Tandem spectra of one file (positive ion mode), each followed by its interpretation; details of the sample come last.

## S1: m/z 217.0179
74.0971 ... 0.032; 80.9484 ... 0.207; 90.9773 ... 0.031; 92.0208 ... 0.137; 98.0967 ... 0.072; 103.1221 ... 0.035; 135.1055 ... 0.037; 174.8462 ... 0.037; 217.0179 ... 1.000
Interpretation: Likely inorganic or metal-containing ion. This scan alone may not settle the call. Estimated probability 0.78. tR 7.9 min.

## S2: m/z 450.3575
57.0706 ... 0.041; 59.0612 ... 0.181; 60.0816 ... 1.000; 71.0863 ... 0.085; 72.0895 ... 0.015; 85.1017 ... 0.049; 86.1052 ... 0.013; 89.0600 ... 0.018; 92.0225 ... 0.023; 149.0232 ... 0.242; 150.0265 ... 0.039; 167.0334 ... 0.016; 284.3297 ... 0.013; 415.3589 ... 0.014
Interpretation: Tentative composition C27H48NO4+. Another ion of the same compound would help confirm this. Estimated probability 0.87. tR 7.9 min.
Fragment ions: m/z 149.0232 C8H5O3+ | m/z 85.1017 C6H13+ | m/z 71.0863 C5H11+ | m/z 57.0706 C4H9+

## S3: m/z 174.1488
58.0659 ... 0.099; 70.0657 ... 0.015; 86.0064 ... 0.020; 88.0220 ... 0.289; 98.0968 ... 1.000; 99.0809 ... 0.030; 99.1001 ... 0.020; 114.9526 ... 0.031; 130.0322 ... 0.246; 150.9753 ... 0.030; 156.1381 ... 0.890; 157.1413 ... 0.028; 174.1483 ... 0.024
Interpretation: Ion formula C9H20NO2+; adduct and structure open. Estimated probability 1.00. tR 7.9 min.
Candidates for C9H21NO3 [M+H-H2O]+, with the chance of each: 30% Triisopropanolamine, CC(O)CN(CC(C)O)CC(C)O | 70% other
Fragment ions: m/z 174.1483 C9H20NO2+ (precursor) | m/z 156.1381 C9H18NO+ loss of H2O | m/z 98.0968 C6H12N+ loss of C3H8O2 | m/z 58.0659 C3H8N+

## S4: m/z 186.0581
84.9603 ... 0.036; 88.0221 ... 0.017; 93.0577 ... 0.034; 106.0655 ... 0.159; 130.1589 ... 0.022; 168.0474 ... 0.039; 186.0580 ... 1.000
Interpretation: Tentative composition C8H12NO2S+. Estimated probability 0.62. tR 8.0 min.
Fragment ions: m/z 186.0580 C8H12NO2S+ (precursor) | m/z 168.0474 C8H10NOS+ loss of H2O | m/z 106.0655 C7H8N+ loss of CH4O2S | m/z 93.0577 C6H7N+• | m/z 88.0221 C3H6NS+ loss of C5H6O2

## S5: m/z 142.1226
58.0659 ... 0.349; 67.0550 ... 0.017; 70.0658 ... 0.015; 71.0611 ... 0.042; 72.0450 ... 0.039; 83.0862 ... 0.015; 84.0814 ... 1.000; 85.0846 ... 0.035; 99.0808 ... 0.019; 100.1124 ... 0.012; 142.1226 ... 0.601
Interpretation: C8H16NO+; most likely C8H15NO as [M+H]+. No structure assigned. Estimated probability 0.72. tR 8.0 min.
Fragment ions: m/z 142.1226 C8H16NO+ (precursor) | m/z 84.0814 C5H10N+ loss of C3H6O | m/z 58.0659 C3H8N+ loss of C5H8O

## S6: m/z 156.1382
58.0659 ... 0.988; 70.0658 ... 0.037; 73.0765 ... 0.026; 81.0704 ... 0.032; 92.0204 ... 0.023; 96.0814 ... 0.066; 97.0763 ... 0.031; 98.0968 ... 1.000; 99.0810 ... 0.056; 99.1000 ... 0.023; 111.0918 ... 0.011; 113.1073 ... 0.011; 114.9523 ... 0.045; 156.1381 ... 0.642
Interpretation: [M+H]+ of C9H17NO; best candidate, uncertain: Triacetonamine, CC1(C)CC(=O)CC(C)(C)N1. Estimated probability 0.66. tR 8.0 min.
Candidates for C9H17NO [M+H]+, with the chance of each: 66% Triacetonamine, CC1(C)CC(=O)CC(C)(C)N1 | 34% other
Fragment ions: m/z 156.1381 C9H18NO+ (precursor) | m/z 99.0810 C6H11O+ loss of C3H7N | m/z 98.0968 C6H12N+ loss of C3H6O | m/z 96.0814 C6H10N+ loss of C3H8O | m/z 58.0659 C3H8N+ loss of C6H10O

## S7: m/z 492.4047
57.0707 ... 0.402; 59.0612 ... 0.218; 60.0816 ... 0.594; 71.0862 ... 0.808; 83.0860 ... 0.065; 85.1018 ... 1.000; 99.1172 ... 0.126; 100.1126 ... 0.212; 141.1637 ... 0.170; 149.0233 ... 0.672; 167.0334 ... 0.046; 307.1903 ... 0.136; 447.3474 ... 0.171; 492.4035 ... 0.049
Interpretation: Tentative composition C30H54NO4+. Class: Benzene and substituted derivatives. Estimated probability 0.82. tR 8.0 min.
Fragment ions: m/z 492.4035 C30H54NO4+ (precursor) | m/z 447.3474 C28H47O4+ loss of C2H7N | m/z 149.0233 C8H5O3+ | m/z 141.1637 C10H21+ | m/z 99.1172 C7H15+ | m/z 85.1018 C6H13+ | m/z 83.0860 C6H11+ | m/z 71.0862 C5H11+ | m/z 57.0707 C4H9+

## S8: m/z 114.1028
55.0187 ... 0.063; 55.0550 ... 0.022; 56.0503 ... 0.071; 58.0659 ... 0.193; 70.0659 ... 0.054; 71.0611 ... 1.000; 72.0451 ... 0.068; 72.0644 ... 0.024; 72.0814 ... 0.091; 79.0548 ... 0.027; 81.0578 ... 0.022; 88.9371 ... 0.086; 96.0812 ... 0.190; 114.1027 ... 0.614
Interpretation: C5H12N3+; most likely C5H11N3 as [M+H]+. No structure assigned. Estimated probability 0.73. tR 8.0 min.
Fragment ions: m/z 114.1027 C5H12N3+ (precursor) | m/z 72.0814 C4H10N+ loss of CH2N2 | m/z 71.0611 C3H7N2+ loss of C2H5N | m/z 70.0659 C4H8N+ loss of CH4N2 | m/z 58.0659 C3H8N+ loss of C2H4N2 | m/z 56.0503 C3H6N+ loss of C2H6N2

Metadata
Sample origin: Homo sapiens
Acquired on: Q-Exactive MS
Study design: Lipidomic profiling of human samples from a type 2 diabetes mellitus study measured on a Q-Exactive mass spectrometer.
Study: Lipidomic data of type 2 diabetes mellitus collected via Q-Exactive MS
